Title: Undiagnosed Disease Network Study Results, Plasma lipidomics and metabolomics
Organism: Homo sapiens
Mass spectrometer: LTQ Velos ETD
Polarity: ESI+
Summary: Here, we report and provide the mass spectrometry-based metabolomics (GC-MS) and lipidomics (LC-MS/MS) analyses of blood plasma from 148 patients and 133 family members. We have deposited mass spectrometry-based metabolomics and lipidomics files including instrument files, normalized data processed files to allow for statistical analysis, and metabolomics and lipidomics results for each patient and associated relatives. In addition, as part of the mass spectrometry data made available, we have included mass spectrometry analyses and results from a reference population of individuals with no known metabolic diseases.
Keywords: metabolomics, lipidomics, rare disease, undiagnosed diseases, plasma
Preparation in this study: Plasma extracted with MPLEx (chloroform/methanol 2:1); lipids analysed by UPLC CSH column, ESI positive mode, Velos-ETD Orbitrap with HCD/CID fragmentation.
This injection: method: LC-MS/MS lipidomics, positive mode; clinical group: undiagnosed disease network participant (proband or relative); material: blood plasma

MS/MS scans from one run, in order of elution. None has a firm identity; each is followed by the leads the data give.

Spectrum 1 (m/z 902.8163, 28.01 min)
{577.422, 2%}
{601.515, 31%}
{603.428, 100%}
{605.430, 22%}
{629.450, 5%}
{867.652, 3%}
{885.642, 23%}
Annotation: Tentative composition C57H108NO6+. Much of the strong signal is not assigned to this ion.

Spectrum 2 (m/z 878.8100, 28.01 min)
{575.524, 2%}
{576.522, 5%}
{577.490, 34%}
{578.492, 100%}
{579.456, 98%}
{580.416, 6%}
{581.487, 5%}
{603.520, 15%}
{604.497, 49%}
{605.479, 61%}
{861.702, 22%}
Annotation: Tentative composition C55H106NO6+. The selected precursor is its M+2 isotope peak.

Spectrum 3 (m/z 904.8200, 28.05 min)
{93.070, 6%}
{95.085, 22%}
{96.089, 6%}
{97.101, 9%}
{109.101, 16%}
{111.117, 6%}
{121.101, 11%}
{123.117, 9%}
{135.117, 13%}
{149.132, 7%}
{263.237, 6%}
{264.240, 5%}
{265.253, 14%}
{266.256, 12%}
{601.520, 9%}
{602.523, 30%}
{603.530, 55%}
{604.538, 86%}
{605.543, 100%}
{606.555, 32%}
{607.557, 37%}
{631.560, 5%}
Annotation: Tentative composition C57H108NO6+. The selected precursor is its M+2 isotope peak.

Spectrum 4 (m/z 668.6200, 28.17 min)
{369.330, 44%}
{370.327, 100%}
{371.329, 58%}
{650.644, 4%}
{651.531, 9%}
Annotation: Tentative composition C41H82NO5+. This scan alone may not settle the call. Much of the strong signal is not assigned to this ion.

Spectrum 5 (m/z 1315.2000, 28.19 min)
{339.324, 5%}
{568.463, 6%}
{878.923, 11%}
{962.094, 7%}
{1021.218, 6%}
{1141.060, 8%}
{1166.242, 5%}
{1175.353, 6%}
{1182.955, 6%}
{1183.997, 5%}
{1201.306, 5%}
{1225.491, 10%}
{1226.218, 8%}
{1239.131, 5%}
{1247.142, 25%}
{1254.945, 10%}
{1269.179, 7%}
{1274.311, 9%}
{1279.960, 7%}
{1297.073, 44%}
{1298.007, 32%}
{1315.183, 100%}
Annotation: The ion is C90H156NO4+. This ion alone may not settle the call.

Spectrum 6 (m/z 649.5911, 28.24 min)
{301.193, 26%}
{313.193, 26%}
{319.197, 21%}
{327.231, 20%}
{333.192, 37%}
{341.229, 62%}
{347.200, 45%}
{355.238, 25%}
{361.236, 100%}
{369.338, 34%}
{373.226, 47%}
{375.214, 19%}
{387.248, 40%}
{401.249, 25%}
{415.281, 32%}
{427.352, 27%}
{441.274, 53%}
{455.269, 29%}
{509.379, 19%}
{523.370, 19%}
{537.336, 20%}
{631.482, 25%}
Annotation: Tentative composition C45H77O2+. This scan alone may not settle the call. Much of the strong signal is not assigned to this ion.

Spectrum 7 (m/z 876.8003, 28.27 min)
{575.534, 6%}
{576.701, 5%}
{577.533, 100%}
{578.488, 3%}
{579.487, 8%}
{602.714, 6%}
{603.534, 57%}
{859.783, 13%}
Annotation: The ion is C55H106NO6+.

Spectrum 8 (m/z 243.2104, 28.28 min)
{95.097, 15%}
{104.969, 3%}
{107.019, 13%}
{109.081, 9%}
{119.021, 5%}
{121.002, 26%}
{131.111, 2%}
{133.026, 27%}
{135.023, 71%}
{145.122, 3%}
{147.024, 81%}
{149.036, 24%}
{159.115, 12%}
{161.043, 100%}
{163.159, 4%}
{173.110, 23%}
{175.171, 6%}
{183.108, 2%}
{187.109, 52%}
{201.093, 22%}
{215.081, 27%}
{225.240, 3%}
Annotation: The ion is C18H27+. This scan alone may not settle the call. Much of the strong signal is not assigned to this ion.

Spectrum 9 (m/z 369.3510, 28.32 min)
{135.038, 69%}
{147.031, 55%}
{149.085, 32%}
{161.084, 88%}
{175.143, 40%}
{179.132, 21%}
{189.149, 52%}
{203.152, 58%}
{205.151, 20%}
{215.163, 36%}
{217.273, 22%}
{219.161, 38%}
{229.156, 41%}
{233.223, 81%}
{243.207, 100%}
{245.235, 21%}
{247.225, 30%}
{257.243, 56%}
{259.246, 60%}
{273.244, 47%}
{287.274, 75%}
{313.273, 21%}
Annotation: Tentative composition C27H45+. This scan alone may not settle the call. Much of the strong signal is not assigned to this ion.

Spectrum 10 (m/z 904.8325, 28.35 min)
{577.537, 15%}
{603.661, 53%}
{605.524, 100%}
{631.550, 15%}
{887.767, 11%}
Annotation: Tentative composition C57H110NO6+. This scan alone may not settle the call. Much of the strong signal is not assigned to this ion.

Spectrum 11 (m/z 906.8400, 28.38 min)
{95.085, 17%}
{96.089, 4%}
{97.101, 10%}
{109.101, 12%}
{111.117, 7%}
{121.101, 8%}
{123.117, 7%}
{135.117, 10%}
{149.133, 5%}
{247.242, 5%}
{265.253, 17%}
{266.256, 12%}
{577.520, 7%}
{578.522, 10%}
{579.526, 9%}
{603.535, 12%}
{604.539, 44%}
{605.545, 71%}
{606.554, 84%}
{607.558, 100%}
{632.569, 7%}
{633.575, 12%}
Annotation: Tentative composition C57H110NO6+. The selected precursor is its M+2 isotope peak.

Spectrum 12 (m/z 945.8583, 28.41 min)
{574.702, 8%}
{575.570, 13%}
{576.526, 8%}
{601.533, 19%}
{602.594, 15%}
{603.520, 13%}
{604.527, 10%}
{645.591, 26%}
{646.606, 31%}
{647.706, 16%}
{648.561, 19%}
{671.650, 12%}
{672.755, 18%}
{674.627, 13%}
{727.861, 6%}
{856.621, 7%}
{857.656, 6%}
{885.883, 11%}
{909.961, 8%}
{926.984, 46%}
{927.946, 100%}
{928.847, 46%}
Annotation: Tentative composition C59H113N2O6+. This ion alone may not settle the call.

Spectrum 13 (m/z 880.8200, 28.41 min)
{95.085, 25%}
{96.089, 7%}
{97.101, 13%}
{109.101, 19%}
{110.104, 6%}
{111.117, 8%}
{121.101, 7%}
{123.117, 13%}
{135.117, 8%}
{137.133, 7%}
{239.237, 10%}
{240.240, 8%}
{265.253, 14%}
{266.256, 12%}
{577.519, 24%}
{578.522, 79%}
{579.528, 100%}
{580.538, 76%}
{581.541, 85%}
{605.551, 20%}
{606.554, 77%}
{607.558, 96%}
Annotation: Tentative composition C55H108NO6+. The selected precursor is its M+2 isotope peak.

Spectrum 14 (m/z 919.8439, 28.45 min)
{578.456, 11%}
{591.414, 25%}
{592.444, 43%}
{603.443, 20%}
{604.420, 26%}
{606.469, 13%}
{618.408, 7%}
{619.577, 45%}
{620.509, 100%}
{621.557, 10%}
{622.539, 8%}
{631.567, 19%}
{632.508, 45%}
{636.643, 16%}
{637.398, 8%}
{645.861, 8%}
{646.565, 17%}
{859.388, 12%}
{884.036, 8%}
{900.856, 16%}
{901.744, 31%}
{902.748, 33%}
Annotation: Tentative composition C57H111N2O6+. This ion alone may not settle the call.

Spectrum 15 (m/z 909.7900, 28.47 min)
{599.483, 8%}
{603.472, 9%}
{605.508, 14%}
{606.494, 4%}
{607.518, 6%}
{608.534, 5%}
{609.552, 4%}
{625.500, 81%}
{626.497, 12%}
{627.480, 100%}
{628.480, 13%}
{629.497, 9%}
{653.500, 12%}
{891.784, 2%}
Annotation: The ion is C57H106NaO6+. This scan alone may not settle the call. Much of the strong signal is not assigned to this ion.

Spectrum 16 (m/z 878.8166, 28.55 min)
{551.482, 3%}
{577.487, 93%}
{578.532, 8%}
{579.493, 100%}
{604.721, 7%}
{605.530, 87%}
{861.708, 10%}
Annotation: Tentative composition C55H108NO6+. Much of the strong signal is not assigned to this ion.

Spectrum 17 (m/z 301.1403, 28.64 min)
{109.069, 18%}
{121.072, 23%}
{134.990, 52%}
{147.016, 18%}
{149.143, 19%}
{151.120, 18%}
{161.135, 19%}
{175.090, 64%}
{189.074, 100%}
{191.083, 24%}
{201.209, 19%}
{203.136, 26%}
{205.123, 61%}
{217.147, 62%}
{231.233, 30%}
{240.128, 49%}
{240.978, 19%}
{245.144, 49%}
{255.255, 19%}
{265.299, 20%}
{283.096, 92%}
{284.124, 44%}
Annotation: Tentative composition C16H22NaO4+. This scan alone may not settle the call. Much of the strong signal is not assigned to this ion.

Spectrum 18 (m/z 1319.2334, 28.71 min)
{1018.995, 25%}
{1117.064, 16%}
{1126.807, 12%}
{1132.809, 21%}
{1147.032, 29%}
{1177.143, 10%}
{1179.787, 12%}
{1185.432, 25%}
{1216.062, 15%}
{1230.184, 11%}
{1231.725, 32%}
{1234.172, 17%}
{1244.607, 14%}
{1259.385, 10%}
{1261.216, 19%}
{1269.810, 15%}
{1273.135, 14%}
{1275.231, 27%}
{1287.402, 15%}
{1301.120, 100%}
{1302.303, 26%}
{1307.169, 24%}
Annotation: The ion is C90H160NO4+. This ion alone may not settle the call.

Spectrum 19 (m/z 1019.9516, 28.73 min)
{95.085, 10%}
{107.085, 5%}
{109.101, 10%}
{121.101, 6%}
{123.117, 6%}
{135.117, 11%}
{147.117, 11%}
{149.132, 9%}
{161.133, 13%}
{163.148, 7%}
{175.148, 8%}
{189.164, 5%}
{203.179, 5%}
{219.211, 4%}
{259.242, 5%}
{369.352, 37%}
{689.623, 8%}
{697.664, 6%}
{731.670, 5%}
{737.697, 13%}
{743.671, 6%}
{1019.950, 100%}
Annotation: Likely formula C72H122O2 ([M+H]+, ion C72H123O2+). This scan alone may not settle the call. (p = 0.71).
Peak formulas, by exact mass: 1019.950 = precursor | 743.671 = C52H87O2+ | 737.697 = C54H89+ | 731.670 = C51H87O2+ | 697.664 = C51H85+ | 689.623 = C48H81O2+ | 369.352 = C27H45+ | 259.242 = C19H31+ | 219.211 = C16H27+ | 203.179 = C15H23+ | 189.164 = C14H21+ | 175.148 = C13H19+ | 163.148 = C12H19+ | 161.133 = C12H17+ | 149.132 = C11H17+ | 147.117 = C11H15+ | 135.117 = C10H15+ | 123.117 = C9H15+ | 121.101 = C9H13+ | 109.101 = C8H13+ | 107.085 = C8H11+ | 95.085 = C7H11+
Structure candidates for C72H122O2 [M+H]+, most likely first: CC(C)CCCC(C)C1CCC2C3CC=C4CC(CCCCCCCCC=CCCCCCCCC(=O)OC5CCC6(C)C(=CCC7C6CCC6(C)C(C(C)CCCC(C)C)CCC76)C5)CCC4(C)C3CCC12C 25% | something else 75%

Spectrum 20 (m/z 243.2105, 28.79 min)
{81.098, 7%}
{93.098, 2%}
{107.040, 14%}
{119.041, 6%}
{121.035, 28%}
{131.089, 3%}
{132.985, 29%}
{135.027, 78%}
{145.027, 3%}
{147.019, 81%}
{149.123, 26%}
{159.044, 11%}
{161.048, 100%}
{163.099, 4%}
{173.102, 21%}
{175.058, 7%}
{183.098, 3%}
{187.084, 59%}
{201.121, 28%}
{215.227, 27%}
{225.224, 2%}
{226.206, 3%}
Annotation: The ion is C18H27+. This scan alone may not settle the call. Much of the strong signal is not assigned to this ion.

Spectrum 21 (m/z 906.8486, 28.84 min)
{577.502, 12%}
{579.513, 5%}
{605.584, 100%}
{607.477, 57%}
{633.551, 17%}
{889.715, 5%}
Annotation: Tentative composition C57H112NO6+. This scan alone may not settle the call.

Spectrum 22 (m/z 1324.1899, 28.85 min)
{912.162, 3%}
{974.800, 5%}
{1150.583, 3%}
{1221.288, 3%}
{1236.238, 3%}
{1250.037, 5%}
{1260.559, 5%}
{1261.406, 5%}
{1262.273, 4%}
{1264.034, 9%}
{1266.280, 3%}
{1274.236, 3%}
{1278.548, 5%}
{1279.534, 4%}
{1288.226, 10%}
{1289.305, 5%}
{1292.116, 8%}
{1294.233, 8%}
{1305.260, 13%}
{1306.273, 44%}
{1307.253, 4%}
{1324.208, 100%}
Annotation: Tentative composition C90H156NaO4+. This ion alone may not settle the call.
